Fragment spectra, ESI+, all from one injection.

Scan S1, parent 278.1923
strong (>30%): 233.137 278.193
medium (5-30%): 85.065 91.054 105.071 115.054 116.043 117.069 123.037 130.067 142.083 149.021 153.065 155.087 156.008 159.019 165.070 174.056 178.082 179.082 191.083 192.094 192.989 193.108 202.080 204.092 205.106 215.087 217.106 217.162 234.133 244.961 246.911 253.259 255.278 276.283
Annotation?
The ion is C20H24N+. Elutes at 235 s.

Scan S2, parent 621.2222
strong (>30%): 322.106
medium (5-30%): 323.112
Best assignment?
Best ion formula, uncertain: C34H34N2NaO8+. Elutes at 242 s.

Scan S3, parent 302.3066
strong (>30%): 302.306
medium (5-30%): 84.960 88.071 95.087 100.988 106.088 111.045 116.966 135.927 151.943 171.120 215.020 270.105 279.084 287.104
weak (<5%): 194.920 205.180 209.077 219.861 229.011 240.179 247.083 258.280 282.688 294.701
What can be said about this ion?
The ion is C18H40NO2+. Elutes at 272 s.

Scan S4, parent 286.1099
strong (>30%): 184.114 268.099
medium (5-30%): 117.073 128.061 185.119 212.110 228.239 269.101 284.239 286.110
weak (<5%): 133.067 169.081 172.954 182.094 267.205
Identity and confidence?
Best ion formula, uncertain: C16H16NO4+. A better scan would help confirm this. Elutes at 238 s.

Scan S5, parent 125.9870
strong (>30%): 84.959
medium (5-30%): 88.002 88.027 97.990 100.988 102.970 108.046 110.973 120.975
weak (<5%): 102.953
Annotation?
Reads as inorganic or metal-containing ion. A better scan would help confirm this. Elutes at 245 s.

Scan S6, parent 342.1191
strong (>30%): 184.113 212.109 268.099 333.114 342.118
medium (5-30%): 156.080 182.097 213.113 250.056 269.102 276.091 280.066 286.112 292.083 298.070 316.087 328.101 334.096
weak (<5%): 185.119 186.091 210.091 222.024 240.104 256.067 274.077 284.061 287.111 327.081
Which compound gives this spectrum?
Reads as metal adduct ion. Elutes at 264 s.

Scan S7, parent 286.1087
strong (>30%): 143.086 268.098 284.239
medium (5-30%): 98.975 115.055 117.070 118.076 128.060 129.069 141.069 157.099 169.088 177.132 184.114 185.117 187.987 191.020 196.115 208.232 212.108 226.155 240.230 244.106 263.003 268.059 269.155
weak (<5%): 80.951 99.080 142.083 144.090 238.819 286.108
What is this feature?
Likely formula C16H15NO4 ([M+H]+, ion C16H16NO4+). Class: Coumarins and derivatives. Elutes at 239 s.
Ranked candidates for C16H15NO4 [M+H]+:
- Coumarin 343, O=C(O)c1cc2cc3c4c(c2oc1=O)CCCN4CCC3, p=49%
- something else, p=51%
Assigned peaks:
- 286.108 C16H16NO4+ precursor
- 268.098 C16H14NO3+ (loss of H2O)
- 212.108 C14H14NO+ (loss of C2H2O3)
- 143.086 C11H11+
- 117.070 C9H9+
- 115.055 C9H7+
- 99.080 C6H11O+

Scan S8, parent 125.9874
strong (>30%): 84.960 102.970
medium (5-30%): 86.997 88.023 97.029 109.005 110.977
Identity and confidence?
Reads as inorganic or metal-containing ion. Elutes at 237 s.

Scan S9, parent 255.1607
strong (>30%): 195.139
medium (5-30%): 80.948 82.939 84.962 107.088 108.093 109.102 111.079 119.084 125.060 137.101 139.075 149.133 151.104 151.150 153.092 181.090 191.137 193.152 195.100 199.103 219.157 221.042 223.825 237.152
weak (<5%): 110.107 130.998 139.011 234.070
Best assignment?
Best ion formula, uncertain: C14H23O4+. Elutes at 234 s.
Assigned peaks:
- 195.139 C12H19O2+ (loss of C2H4O2)
- 153.092 C9H13O2+
- 149.133 C11H17+
- 125.060 C7H9O2+
- 109.102 C8H13+

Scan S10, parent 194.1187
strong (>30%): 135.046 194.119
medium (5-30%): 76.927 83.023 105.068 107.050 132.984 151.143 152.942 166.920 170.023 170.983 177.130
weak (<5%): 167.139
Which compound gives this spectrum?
The ion is C11H16NO2+. A better scan would help confirm this. Elutes at 258 s.

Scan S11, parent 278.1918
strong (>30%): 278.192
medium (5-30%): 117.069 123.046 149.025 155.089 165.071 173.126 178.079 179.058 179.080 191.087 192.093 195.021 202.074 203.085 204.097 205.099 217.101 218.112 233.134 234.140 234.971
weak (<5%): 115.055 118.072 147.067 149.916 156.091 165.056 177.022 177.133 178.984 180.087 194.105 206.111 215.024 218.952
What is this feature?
The ion is C20H24N+. Elutes at 232 s.

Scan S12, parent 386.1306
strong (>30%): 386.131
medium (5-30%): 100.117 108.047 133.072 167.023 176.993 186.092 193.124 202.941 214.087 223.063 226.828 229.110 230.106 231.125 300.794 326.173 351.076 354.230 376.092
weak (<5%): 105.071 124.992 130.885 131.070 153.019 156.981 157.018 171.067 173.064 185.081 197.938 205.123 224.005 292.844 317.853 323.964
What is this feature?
Likely formula C18H19N5O3S ([M+H]+, ion C18H20N5O3S+). A better scan would help confirm this. Elutes at 252 s.
Assigned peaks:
- 386.131 C18H20N5O3S+ precursor
- 231.125 C12H15N4O+
- 230.106 C13H14N2O2+•
- 229.110 C12H13N4O+
- 223.063 C14H9NO2+•
- 214.087 C13H12NO2+
- 205.123 C13H17O2+
- 193.124 C12H17O2+
- 186.092 C12H12NO+
- 185.081 C7H11N3O3+•
- 173.064 C8H13O2S+
- 171.067 C9H7N4+
- 157.018 C4H5N4OS+
- 131.070 C6H11O3+
- 105.071 C8H9+

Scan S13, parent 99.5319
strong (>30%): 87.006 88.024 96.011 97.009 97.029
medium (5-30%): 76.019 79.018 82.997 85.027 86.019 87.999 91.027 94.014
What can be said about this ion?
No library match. No confident formula. Elutes at 273 s.

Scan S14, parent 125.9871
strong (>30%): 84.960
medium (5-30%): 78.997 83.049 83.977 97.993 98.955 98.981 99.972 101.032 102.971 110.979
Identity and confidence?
Reads as inorganic or metal-containing ion. Elutes at 260 s.

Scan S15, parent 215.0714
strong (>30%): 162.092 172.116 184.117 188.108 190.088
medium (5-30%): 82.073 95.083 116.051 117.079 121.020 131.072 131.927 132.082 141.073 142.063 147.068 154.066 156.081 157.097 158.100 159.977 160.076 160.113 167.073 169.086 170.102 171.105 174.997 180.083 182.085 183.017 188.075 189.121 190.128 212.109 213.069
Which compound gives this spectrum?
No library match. No confident formula. Elutes at 267 s.

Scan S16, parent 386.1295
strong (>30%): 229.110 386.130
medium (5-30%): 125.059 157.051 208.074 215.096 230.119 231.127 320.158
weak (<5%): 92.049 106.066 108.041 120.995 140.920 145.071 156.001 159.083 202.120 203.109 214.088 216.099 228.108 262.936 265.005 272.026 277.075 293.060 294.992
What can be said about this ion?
Likely formula C18H19N5O3S ([M+H]+, ion C18H20N5O3S+). Elutes at 249 s.
Ranked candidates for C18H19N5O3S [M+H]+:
- COc1ccc(C)c(Nc2nccnc2NS(=O)(=O)c2cccc(N)c2)c1, p=15%
- Nc1ccc(S(=O)(=O)Nc2nc3ccccc3nc2N2CCOCC2)cc1, p=7%
- something else, p=78%
Assigned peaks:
- 386.130 C18H20N5O3S+ precursor
- 277.075 C12H13N4O2S+
- 231.127 C14H17NO2+•
- 230.119 C14H16NO2+
- 215.096 C8H15N4OS+
- 157.051 C8H5N4+
- 106.066 C7H8N+
- 92.049 C6H6N+

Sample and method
Acquired on: maXis
Run type: pooled QC
Data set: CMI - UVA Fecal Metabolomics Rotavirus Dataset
Keywords: CMI, GNPS, Fecal, Metabolomics
MassIVE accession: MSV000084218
